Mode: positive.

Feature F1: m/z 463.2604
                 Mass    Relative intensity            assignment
               86.097                   100             C5H12N+
              169.134                    68           C9H17N2O+
              219.135                    50          C9H19N2O4+
               70.065                    49              C4H8N+
              217.137                    43         C10H21N2OS+
               74.060                    29             C3H8NO+
              104.053                    25            C4H10NS+
               72.081                    24             C4H10N+
              201.123                    24          C9H17N2O3+
               84.045                    20             C4H6NO+
Call: Likely formula C20H38N4O6S ([M+H]+, ion C20H39N4O6S+). Likely class: Carboxylic acids and derivatives. Eluted at 2.6 min.
Structure candidates for C20H38N4O6S [M+H]+, most likely first: CCC(C)C(N)C(=O)NC(CCSC)C(=O)NC(C(=O)NC(C(=O)O)C(C)C)C(C)O (in silico) 0.09 | CSCCC(NC(=O)C(N)CC(C)C)C(=O)NC(C(=O)NC(C(=O)O)C(C)C)C(C)O (in silico) 0.03 | none of these 0.88

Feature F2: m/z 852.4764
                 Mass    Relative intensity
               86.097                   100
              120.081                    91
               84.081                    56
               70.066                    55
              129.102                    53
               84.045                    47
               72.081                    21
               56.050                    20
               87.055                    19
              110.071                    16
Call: By mass alone: 129.102 C6H13N2O+, 120.081 C8H10N+, 110.071 C5H8N3+, 87.055 C3H7N2O+, 86.097 C5H12N+, 84.081 C5H10N+, 84.045 C4H6NO+, 72.081 C4H10N+, 70.066 C4H8N+, 56.050 C3H6N+. Possible markers: 120.081 (phenylalanine immonium), 110.071 (histidine immonium), 86.097 (leucine or isoleucine immonium). Eluted at 4.1 min.

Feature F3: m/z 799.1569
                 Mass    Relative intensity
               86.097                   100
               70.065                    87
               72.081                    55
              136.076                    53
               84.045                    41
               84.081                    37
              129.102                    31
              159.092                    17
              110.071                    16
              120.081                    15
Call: By mass alone: 159.092 C10H11N2+, 136.076 C8H10NO+, 129.102 C6H13N2O+, 120.081 C8H10N+, 110.071 C5H8N3+, 86.097 C5H12N+, 84.081 C5H10N+, 84.045 C4H6NO+, 72.081 C4H10N+, 70.065 C4H8N+. Possible markers: 159.092 (tryptophan immonium), 136.076 (tyrosine immonium), 110.071 (histidine immonium). Eluted at 4.1 min.

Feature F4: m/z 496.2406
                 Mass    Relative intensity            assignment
              207.113                   100         C11H15N2O2+
               84.081                    64             C5H10N+
              147.113                    52          C6H15N2O2+
              496.238                    49           precursor
              129.102                    48           C6H13N2O+
              160.076                    48           C10H10NO+
              262.139                    44         C10H20N3O5+
              130.087                    41           C6H12NO2+
              120.081                    39             C8H10N+
              177.033                    24
Call: Tentative composition C22H34N5O8+. Eluted at 0.4 min.

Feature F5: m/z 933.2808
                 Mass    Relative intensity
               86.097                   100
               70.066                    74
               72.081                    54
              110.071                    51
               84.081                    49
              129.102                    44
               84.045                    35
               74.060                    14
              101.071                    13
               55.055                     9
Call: By mass alone: 129.102 C6H13N2O+, 110.071 C5H8N3+, 101.071 C4H9N2O+, 86.097 C5H12N+, 84.081 C5H10N+, 84.045 C4H6NO+, 74.060 C3H8NO+, 72.081 C4H10N+, 70.066 C4H8N+, 55.055 C4H7+. Possible markers: 110.071 (histidine immonium), 86.097 (leucine or isoleucine immonium), 84.081 (lysine or pipecolate immonium). Eluted at 3.6 min.

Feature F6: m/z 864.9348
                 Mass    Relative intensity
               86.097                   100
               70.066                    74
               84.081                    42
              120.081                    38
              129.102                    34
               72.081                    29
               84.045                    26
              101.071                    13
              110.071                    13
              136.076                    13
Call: By mass alone: 136.076 C8H10NO+, 129.102 C6H13N2O+, 120.081 C8H10N+, 110.071 C5H8N3+, 101.071 C4H9N2O+, 86.097 C5H12N+, 84.081 C5H10N+, 84.045 C4H6NO+, 72.081 C4H10N+, 70.066 C4H8N+. Possible markers: 120.081 (phenylalanine immonium), 86.097 (leucine or isoleucine immonium), 84.081 (lysine or pipecolate immonium). Eluted at 4.0 min.

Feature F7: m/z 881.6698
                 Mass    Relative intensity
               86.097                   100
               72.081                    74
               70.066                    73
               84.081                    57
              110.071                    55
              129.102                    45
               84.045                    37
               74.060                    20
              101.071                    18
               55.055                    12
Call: By mass alone: 129.102 C6H13N2O+, 110.071 C5H8N3+, 101.071 C4H9N2O+, 86.097 C5H12N+, 84.081 C5H10N+, 84.045 C4H6NO+, 74.060 C3H8NO+, 72.081 C4H10N+, 70.066 C4H8N+, 55.055 C4H7+. Possible markers: 110.071 (histidine immonium), 86.097 (leucine or isoleucine immonium), 84.081 (lysine or pipecolate immonium). Eluted at 3.5 min.

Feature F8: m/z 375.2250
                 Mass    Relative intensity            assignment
               86.097                   100             C5H12N+
               72.081                    34             C4H10N+
               70.066                    17              C4H8N+
              129.102                    16           C6H13N2O+
               84.081                     8             C5H10N+
              231.171                     6         C11H23N2O3+
              173.129                     4          C8H17N2O2+
              110.072                     4
              321.078                     4
              104.052                     4
Call: Likely formula C16H30N4O6 ([M+H]+, ion C16H31N4O6+). Eluted at 2.0 min.
